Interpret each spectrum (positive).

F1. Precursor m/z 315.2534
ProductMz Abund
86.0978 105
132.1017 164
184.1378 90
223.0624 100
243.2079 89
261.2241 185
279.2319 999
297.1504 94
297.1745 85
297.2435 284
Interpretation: Precursor loses H2O to 297.2435, 2 H2O to 279.2319. Small ions: 86.0978 C5H12N+. Formula: undetermined. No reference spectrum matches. Eluted at 970 s.

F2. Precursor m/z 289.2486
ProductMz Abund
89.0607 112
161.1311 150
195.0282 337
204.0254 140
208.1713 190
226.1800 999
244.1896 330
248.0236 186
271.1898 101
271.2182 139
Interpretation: Ion formula probably C15H33N2O3+. Eluted at 975 s.
Peaks: 244.1896: C13H26NO3+ | 226.1800: C13H24NO2+ | 208.1713: C13H22NO+

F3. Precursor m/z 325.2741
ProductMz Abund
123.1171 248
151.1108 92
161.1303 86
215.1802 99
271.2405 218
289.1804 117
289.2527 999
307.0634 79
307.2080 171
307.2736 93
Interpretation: Ion formula probably C20H37O3+. A better scan would help confirm this. Eluted at 980 s.
Peaks: 289.2527: C20H33O+ | 123.1171: C9H15+

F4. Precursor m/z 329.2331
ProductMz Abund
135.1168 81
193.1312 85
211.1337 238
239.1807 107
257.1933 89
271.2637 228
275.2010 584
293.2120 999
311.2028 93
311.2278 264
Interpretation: C18H33O5+; most likely C18H32O5 as [M+H]+. No structure assigned. Eluted at 981 s.
Peaks: 293.2120: C18H29O3+ | 275.2010: C18H27O2+ | 239.1807: C18H23+ | 211.1337: C12H19O3+ | 135.1168: C10H15+
Ranked candidates: Phloionic acid, O=C(O)CCCCCCCC(O)C(O)CCCCCCCC(=O)O as [M+H-H2O]+ 0.14 | O=C(O)CCCCCCC1C(O)CCC1C=CC(O)CCCO as [M+H]+ 0.04 | O=C(O)CCCCCCCC1OC1CCCCCCCC(=O)O as [M+H]+ 0.04 | none of these 0.78

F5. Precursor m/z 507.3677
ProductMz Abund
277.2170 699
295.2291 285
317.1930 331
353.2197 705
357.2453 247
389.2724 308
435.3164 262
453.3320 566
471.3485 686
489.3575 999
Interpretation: Ion formula probably C30H51O6+. Eluted at 984 s.

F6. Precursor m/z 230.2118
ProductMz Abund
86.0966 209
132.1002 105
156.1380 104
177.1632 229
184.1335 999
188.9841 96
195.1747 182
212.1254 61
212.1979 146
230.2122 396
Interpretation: C13H28NO2+; most likely C13H27NO2 as [M+H]+. No structure assigned. Eluted at 985 s.

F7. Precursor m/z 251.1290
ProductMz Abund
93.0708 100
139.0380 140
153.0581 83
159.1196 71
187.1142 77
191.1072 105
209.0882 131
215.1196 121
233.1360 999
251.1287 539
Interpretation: Ion formula probably C14H19O4+. A better scan would help confirm this. Some main peaks are unassigned, so the spectrum may be mixed. Eluted at 991 s.

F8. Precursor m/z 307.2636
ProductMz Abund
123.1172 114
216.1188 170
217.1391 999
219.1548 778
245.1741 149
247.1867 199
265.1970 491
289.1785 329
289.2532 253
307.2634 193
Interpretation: Ion formula probably C20H35O2+. A better scan would help confirm this. Some main peaks are unassigned, so the spectrum may be mixed. Eluted at 992 s.

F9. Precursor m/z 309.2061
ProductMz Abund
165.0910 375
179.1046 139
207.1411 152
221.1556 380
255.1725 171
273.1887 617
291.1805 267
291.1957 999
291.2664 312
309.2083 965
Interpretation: Ion formula C18H29O4+; adduct and structure open. Eluted at 996 s.

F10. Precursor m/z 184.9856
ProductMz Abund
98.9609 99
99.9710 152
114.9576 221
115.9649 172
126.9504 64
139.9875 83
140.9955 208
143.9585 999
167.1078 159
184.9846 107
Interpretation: Reads as inorganic or metal-containing ion. Eluted at 999 s.

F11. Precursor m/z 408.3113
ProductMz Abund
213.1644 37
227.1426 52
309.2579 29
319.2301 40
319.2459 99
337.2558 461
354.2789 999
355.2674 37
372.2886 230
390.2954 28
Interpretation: [M+H]+ of C24H41NO4; best candidate, uncertain: CC(CCC(N)=O)C1CCC2C3C(O)CC4CC(O)CCC4(C)C3CC(O)C12C. Likely class: Steroids and steroid derivatives. Eluted at 1000 s.
Peaks: 372.2886: C24H38NO2+ | 354.2789: C24H36NO+ | 337.2558: C24H33O+
Ranked candidates for C24H41NO4 [M+H]+: CC(CCC(N)=O)C1CCC2C3C(O)CC4CC(O)CCC4(C)C3CC(O)C12C 0.55 | CC(CCC(=O)O)C1CCC2C3C(O)CC4CC(N)CCC4(C)C3CC(O)C12C 0.06 | none of these 0.39

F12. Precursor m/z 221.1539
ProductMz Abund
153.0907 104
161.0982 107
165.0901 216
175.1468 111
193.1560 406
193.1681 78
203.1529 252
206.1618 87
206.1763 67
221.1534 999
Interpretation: Ion formula C14H21O2+; adduct and structure open. A better scan would help confirm this. Eluted at 1000 s.

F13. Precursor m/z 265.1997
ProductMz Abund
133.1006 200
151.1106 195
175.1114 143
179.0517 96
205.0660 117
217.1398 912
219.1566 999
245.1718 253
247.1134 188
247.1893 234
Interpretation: Precursor loses H2O to 247.1893, C2H6O to 219.1566. Formula: undetermined. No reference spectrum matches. Eluted at 1000 s.

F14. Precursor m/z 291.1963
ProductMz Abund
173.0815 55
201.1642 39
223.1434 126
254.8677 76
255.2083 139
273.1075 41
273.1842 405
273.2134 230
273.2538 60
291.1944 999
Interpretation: C18H27O3+; most likely C18H26O3 as [M+H]+. No structure assigned. Eluted at 1000 s.

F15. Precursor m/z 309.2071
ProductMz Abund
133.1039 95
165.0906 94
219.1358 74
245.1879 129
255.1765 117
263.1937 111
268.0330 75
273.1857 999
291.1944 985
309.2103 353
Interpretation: Ion formula C18H29O4+; adduct and structure open. A better scan would help confirm this. Eluted at 1001 s.
Peaks: 309.2103: C18H29O4+ (precursor) | 291.1944: C18H27O3+ | 273.1857: C18H25O2+ | 255.1765: C18H23O+ | 165.0906: C10H13O2+

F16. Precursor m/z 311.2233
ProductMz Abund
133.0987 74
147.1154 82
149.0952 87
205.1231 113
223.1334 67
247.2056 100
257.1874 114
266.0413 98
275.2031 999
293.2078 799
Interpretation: C18H31O4+; most likely C18H30O4 as [M+H]+. No structure assigned. A better scan would help confirm this. Eluted at 1001 s.
Peaks: 275.2031: C18H27O2+ | 247.2056: C17H27O+ | 223.1334: C13H19O3+

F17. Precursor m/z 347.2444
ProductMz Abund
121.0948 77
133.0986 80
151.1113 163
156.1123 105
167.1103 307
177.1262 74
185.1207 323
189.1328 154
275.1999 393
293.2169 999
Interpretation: C18H35O6+; most likely C18H34O6 as [M+H]+. No structure assigned. Eluted at 1002 s.

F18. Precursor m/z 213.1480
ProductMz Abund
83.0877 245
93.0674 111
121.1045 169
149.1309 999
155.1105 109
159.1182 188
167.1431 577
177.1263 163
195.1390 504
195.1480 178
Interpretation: Ion formula C12H21O3+; adduct and structure open. Eluted at 1005 s.

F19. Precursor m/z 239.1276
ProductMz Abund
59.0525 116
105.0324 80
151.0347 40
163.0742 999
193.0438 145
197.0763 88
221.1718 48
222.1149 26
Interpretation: Ion formula probably C13H19O4+. A better scan would help confirm this. Eluted at 1005 s.

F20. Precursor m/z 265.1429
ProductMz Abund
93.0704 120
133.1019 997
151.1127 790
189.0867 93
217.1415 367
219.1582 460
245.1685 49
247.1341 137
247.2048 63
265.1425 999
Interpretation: Ion formula C15H21O4+; adduct and structure open. A better scan would help confirm this. Eluted at 1005 s.
Peaks: 265.1425: C15H21O4+ (precursor) | 247.1341: C15H19O3+ | 151.1127: C10H15O+ | 133.1019: C10H13+ | 93.0704: C7H9+

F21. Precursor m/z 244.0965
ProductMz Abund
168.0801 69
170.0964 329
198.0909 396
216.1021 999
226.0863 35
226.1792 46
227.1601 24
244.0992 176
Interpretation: [M+H]+ of C14H13NO3; best candidate, uncertain: 2-(2-formylpyrrol-1-yl)-3-phenylpropanoic acid, O=Cc1cccn1C(Cc1ccccc1)C(=O)O. Eluted at 1010 s.
Peaks: 244.0992: C14H14NO3+ (precursor) | 216.1021: C13H14NO2+ | 198.0909: C13H12NO+ | 170.0964: C12H12N+ | 168.0801: C12H10N+
Ranked candidates for C14H13NO3 [M+H]+: 2-(2-formylpyrrol-1-yl)-3-phenylpropanoic acid, O=Cc1cccn1C(Cc1ccccc1)C(=O)O 0.67 | O=C(O)C1=CCC2C(Cc3ccccc3)C(=O)N12 0.04 | none of these 0.29

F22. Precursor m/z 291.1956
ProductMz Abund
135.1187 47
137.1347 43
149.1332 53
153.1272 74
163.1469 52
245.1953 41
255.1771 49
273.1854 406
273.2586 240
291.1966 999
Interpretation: Ion formula probably C18H27O3+. A better scan would help confirm this. Eluted at 1010 s.
Peaks: 291.1966: C18H27O3+ (precursor) | 273.1854: C18H25O2+ | 153.1272: C10H17O+ | 149.1332: C11H17+

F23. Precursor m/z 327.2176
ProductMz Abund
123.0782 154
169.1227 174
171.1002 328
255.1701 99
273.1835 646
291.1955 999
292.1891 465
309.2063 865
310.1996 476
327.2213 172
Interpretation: C18H31O5+; most likely C18H30O5 as [M+H]+. No structure assigned. Eluted at 1010 s.

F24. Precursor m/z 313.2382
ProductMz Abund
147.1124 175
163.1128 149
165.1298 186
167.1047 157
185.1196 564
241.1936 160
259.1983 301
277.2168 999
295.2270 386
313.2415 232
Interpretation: C18H33O4+; most likely C18H32O4 as [M+H]+. No structure assigned. Eluted at 1012 s.
Peaks: 313.2415: C18H33O4+ (precursor) | 295.2270: C18H31O3+ | 277.2168: C18H29O2+ | 163.1128: C11H15O+

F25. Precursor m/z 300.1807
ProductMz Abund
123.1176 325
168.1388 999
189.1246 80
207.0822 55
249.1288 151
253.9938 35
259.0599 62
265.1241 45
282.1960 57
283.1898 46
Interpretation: Ion formula probably C15H26NO5+. A better scan would help confirm this. Eluted at 1014 s.
Peaks: 168.1388: C10H18NO+ | 123.1176: C9H15+

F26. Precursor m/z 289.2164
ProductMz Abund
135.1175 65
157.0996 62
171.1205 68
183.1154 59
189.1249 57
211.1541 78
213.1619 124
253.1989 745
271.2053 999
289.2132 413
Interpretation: Ion formula probably C19H29O2+. Another ion of the same compound would help confirm this. Eluted at 1015 s.
Peaks: 271.2053: C19H27O+ | 135.1175: C10H15+

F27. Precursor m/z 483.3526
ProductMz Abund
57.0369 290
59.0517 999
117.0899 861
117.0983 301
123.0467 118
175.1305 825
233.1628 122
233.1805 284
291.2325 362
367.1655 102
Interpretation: Ion formula C24H51O9+; adduct and structure open. A better scan would help confirm this. Some main peaks are unassigned, so the spectrum may be mixed. Eluted at 1017 s.

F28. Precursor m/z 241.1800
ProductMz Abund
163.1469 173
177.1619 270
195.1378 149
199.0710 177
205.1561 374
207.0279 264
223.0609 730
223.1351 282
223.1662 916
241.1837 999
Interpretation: Precursor loses C2H6O to 195.1378. Formula: undetermined. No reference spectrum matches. Eluted at 1021 s.

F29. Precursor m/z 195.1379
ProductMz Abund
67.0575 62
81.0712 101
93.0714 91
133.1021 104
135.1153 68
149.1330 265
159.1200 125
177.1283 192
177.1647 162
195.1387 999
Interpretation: C12H19O2+; most likely C12H18O2 as [M+H]+. No structure assigned. Eluted at 1025 s.
Peaks: 195.1387: C12H19O2+ (precursor) | 177.1283: C12H17O+ | 149.1330: C11H17+ | 133.1021: C10H13+ | 81.0712: C6H9+

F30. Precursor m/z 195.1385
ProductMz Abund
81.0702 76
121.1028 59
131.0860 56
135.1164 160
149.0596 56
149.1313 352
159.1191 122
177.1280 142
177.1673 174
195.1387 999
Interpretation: Ion formula C12H19O2+; adduct and structure open. Eluted at 1039 s.

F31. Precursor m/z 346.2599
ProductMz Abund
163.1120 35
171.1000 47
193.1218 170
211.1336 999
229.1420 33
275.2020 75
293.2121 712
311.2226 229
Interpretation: C18H36NO5+; most likely C18H32O5 as [M+NH4]+. No structure assigned. Some main peaks are unassigned, so the spectrum may be mixed. Eluted at 1042 s.

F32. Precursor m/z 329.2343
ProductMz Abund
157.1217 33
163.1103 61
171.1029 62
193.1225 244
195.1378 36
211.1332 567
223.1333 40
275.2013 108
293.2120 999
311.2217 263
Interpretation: C18H33O5+; most likely C18H32O5 as [M+H]+. No structure assigned. Eluted at 1044 s.
Peaks: 311.2217: C18H31O4+ | 293.2120: C18H29O3+ | 275.2013: C18H27O2+ | 211.1332: C12H19O3+ | 171.1029: C9H15O3+

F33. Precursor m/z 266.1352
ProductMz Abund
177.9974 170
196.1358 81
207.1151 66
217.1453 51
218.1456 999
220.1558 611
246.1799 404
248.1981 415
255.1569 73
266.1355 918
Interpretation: Ion formula probably C12H21NNaO4+. Another ion of the same compound would help confirm this. Some main peaks are unassigned, so the spectrum may be mixed. Eluted at 1052 s.

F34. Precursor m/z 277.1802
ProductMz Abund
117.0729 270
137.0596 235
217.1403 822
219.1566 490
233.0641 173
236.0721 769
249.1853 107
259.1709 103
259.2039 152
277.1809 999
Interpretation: Ion formula probably C17H25O3+. Another ion of the same compound would help confirm this. Eluted at 1079 s.

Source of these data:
Source: Aspergillus sydowii
MS platform: TripleTOF 5600
Sample: strain: EXF-12860; material: culture supernatant; method: TripleTOF 5600+ positive, Phenyl-Hexyl nanoLC; treatment: 5.13 M NaCl; time: 4 days
Study: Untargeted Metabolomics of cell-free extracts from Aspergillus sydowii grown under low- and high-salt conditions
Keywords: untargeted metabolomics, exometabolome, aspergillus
